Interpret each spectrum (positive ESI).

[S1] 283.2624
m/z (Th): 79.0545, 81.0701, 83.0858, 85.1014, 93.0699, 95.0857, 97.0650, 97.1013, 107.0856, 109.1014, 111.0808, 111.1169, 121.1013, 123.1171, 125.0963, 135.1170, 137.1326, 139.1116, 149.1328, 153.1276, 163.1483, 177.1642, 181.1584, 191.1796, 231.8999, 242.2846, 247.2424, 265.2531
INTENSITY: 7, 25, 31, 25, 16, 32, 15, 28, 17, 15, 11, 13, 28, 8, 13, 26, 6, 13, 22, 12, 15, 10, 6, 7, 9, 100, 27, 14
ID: By mass alone: 153.1276 C10H17O+, 139.1116 C9H15O+, 137.1326 C10H17+, 125.0963 C8H13O+, 123.1171 C9H15+, 111.1169 C8H15+, 111.0808 C7H11O+, 109.1014 C8H13+, 97.1013 C7H13+, 97.0650 C6H9O+, 95.0857 C7H11+, 85.1014 C6H13+, 83.0858 C6H11+, 81.0701 C6H9+, 79.0545 C6H7+. tR 10.6 min.

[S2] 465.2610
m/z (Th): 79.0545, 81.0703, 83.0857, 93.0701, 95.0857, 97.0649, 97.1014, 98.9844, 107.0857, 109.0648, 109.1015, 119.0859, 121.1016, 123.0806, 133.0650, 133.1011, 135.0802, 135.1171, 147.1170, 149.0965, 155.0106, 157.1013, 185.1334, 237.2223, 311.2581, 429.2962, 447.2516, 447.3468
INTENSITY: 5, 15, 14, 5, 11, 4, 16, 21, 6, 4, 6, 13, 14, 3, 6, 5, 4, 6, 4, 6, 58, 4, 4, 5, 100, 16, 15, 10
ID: By mass alone: 149.0965 C10H13O+, 135.1171 C10H15+, 121.1016 C9H13+, 119.0859 C9H11+, 109.1015 C8H13+, 107.0857 C8H11+, 97.1014 C7H13+, 95.0857 C7H11+, 83.0857 C6H11+, 81.0703 C6H9+. tR 10.7 min.

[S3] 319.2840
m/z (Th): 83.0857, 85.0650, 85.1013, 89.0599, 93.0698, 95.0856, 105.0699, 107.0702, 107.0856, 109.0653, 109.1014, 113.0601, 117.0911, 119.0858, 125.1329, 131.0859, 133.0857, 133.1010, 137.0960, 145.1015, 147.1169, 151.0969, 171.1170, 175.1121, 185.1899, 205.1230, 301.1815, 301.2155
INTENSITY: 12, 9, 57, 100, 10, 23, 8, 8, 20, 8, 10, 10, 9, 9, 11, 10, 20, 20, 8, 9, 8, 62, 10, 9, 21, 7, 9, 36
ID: By mass alone: 151.0969 C6H15O4+, 119.0858 C9H11+, 117.0911 C6H13O2+, 113.0601 C6H9O2+, 109.1014 C8H13+, 109.0653 C7H9O+, 107.0856 C8H11+, 107.0702 C4H11O3+, 105.0699 C8H9+, 95.0856 C7H11+, 93.0698 C7H9+, 89.0599 C4H9O2+, 85.1013 C6H13+, 85.0650 C5H9O+, 83.0857 C6H11+. Possible markers: 89.0599 (polyethylene glycol unit). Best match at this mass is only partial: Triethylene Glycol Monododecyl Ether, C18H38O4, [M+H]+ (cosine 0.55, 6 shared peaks). tR 10.7 min.

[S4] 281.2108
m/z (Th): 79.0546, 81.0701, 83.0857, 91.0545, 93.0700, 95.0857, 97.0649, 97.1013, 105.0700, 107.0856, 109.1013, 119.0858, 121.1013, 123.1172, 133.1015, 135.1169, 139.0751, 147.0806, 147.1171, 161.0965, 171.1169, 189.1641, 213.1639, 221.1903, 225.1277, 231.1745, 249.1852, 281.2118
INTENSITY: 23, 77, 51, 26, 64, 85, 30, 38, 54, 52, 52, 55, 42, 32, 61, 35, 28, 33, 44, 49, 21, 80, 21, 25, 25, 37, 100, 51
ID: By mass alone: 147.1171 C11H15+, 135.1169 C10H15+, 123.1172 C9H15+, 121.1013 C9H13+, 119.0858 C9H11+, 109.1013 C8H13+, 107.0856 C8H11+, 105.0700 C8H9+, 97.1013 C7H13+, 97.0649 C6H9O+, 95.0857 C7H11+, 93.0700 C7H9+, 91.0545 C7H7+, 83.0857 C6H11+, 81.0701 C6H9+, 79.0546 C6H7+. Possible markers: 91.0545 (benzyl or tropylium). tR 10.7 min.

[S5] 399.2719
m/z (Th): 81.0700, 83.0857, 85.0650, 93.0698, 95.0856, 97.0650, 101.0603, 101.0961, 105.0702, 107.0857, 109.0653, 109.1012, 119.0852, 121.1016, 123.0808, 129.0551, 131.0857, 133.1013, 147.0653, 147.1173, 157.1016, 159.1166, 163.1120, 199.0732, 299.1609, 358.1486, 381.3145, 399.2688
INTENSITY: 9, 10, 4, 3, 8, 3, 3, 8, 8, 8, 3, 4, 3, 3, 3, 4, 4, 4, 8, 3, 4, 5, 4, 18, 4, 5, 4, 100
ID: By mass alone: 163.1120 C11H15O+, 159.1166 C12H15+, 147.1173 C11H15+, 147.0653 C6H11O4+, 131.0857 C10H11+, 129.0551 C6H9O3+, 123.0808 C8H11O+, 121.1016 C9H13+, 119.0852 C9H11+, 109.1012 C8H13+, 109.0653 C7H9O+, 107.0857 C8H11+, 105.0702 C8H9+, 101.0961 C6H13O+, 101.0603 C5H9O2+, 97.0650 C6H9O+, 95.0856 C7H11+, 93.0698 C7H9+, 85.0650 C5H9O+, 83.0857 C6H11+, 81.0700 C6H9+. tR 10.7 min.

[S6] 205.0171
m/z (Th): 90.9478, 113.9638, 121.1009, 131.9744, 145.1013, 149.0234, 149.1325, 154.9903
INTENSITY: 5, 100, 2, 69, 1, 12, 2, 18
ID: Reads as inorganic or metal-containing ion. tR 10.8 min.

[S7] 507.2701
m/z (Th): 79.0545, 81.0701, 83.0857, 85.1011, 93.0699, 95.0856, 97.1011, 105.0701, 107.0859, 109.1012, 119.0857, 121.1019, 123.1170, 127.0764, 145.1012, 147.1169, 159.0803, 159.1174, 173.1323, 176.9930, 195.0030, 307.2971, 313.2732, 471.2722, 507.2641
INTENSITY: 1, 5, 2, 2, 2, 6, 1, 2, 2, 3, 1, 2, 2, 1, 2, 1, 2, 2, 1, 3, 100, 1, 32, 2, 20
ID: By mass alone: 95.0856 C7H11+. tR 10.8 min.

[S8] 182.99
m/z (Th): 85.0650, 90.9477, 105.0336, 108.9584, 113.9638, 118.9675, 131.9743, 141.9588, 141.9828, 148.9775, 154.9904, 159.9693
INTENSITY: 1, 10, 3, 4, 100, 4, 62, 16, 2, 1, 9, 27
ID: Reads as inorganic or metal-containing ion. tR 10.8 min.

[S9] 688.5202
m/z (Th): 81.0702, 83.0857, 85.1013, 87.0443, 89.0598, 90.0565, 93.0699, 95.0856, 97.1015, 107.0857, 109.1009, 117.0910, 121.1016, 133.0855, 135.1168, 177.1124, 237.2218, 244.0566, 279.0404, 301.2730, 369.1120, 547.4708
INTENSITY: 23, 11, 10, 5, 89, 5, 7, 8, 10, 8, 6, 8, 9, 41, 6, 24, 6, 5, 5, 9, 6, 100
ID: By mass alone: 135.1168 C10H15+, 121.1016 C9H13+, 117.0910 C6H13O2+, 109.1009 C8H13+, 107.0857 C8H11+, 97.1015 C7H13+, 95.0856 C7H11+, 93.0699 C7H9+, 89.0598 C4H9O2+, 87.0443 C4H7O2+, 85.1013 C6H13+, 83.0857 C6H11+, 81.0702 C6H9+. Possible markers: 89.0598 (polyethylene glycol unit). tR 10.8 min.

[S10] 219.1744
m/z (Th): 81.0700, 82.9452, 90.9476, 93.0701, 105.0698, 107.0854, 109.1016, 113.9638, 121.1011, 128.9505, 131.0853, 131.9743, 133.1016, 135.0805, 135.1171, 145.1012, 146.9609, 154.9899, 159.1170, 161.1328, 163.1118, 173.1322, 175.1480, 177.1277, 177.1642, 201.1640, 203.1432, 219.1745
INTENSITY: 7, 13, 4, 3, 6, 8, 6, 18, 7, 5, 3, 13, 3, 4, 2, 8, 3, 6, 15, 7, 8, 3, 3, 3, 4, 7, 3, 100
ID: By mass alone: 173.1322 C13H17+, 163.1118 C11H15O+, 161.1328 C12H17+, 159.1170 C12H15+, 135.1171 C10H15+, 135.0805 C9H11O+, 131.0853 C10H11+, 121.1011 C9H13+, 109.1016 C8H13+, 107.0854 C8H11+, 105.0698 C8H9+, 93.0701 C7H9+, 81.0700 C6H9+. tR 10.8 min.

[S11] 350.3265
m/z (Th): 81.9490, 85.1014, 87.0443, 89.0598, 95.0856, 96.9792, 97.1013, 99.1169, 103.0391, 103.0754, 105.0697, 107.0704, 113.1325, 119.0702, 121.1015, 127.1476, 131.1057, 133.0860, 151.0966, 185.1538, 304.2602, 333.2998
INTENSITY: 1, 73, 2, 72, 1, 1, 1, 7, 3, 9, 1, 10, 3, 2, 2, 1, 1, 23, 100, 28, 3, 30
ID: By mass alone: 151.0966 C6H15O4+, 107.0704 C4H11O3+, 103.0754 C5H11O2+, 99.1169 C7H15+, 89.0598 C4H9O2+, 85.1014 C6H13+. Possible markers: 89.0598 (polyethylene glycol unit). tR 10.8 min.

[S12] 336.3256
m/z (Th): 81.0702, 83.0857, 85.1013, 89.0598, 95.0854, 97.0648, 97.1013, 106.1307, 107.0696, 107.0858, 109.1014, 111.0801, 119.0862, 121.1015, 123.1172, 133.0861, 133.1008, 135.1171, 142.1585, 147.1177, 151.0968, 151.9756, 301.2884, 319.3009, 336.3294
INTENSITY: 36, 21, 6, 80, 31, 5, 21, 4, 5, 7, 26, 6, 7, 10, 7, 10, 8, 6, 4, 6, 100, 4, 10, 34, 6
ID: By mass alone: 135.1171 C10H15+, 123.1172 C9H15+, 121.1015 C9H13+, 119.0862 C9H11+, 111.0801 C7H11O+, 109.1014 C8H13+, 107.0858 C8H11+, 97.1013 C7H13+, 95.0854 C7H11+, 89.0598 C4H9O2+, 85.1013 C6H13+, 83.0857 C6H11+, 81.0702 C6H9+. Possible markers: 89.0598 (polyethylene glycol unit). tR 10.9 min.

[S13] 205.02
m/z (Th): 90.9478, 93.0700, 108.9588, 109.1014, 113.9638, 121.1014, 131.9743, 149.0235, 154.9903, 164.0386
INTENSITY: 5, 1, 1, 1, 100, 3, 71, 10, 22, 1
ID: Reads as inorganic or metal-containing ion. tR 10.9 min.

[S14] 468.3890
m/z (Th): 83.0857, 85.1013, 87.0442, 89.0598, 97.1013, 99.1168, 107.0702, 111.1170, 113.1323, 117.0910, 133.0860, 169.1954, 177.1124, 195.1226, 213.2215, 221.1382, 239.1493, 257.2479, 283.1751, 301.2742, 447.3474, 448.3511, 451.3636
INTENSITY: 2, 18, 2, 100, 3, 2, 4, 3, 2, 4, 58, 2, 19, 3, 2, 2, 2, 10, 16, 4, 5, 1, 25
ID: By mass alone: 89.0598 C4H9O2+, 85.1013 C6H13+. Possible markers: 89.0598 (polyethylene glycol unit). tR 10.9 min.

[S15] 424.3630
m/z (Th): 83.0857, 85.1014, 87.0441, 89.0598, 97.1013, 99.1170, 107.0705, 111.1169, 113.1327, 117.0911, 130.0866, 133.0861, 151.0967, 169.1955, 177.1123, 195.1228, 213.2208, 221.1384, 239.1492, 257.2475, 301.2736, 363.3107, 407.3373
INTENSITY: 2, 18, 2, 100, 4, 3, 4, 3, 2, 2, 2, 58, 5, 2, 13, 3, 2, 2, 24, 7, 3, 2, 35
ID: By mass alone: 151.0967 C6H15O4+, 89.0598 C4H9O2+, 85.1014 C6H13+. Possible markers: 89.0598 (polyethylene glycol unit). tR 10.9 min.

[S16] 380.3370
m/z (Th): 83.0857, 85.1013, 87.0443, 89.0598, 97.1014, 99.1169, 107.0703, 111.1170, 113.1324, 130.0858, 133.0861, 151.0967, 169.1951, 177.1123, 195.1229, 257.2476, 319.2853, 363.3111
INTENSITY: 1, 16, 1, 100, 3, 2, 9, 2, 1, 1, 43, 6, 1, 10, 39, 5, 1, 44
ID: By mass alone: 151.0967 C6H15O4+, 107.0703 C4H11O3+, 89.0598 C4H9O2+, 85.1013 C6H13+. Possible markers: 89.0598 (polyethylene glycol unit). tR 10.9 min.

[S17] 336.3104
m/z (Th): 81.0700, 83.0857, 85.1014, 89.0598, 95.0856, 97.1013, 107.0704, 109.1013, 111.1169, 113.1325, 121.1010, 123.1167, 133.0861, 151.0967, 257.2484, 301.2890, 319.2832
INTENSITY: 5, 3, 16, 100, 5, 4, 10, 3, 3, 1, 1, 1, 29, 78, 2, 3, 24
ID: By mass alone: 151.0967 C6H15O4+, 107.0704 C4H11O3+, 89.0598 C4H9O2+, 85.1014 C6H13+, 81.0700 C6H9+. Possible markers: 89.0598 (polyethylene glycol unit). tR 10.9 min.

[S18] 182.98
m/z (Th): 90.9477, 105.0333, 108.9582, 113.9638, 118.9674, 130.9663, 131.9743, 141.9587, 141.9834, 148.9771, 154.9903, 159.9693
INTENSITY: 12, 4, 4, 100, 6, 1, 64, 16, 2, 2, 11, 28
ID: Reads as inorganic or metal-containing ion. tR 11.0 min.

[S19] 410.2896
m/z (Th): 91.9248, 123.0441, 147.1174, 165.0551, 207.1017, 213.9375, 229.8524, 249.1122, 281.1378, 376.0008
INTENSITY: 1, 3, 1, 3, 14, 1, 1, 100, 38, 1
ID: No annotation. tR 11.1 min.

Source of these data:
Source given for the study: environmental samples
Mass spectrometer: Q Exactive
Preparation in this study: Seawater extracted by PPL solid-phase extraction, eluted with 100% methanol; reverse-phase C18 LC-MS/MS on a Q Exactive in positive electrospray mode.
Run details: material: seawater dissolved organic matter; extract: PPL solid-phase extraction, methanol elution; method: C18 reverse phase, positive ESI, Q Exactive; latitude and longitude as deposited: 34.85 N, 121.53 W
Study: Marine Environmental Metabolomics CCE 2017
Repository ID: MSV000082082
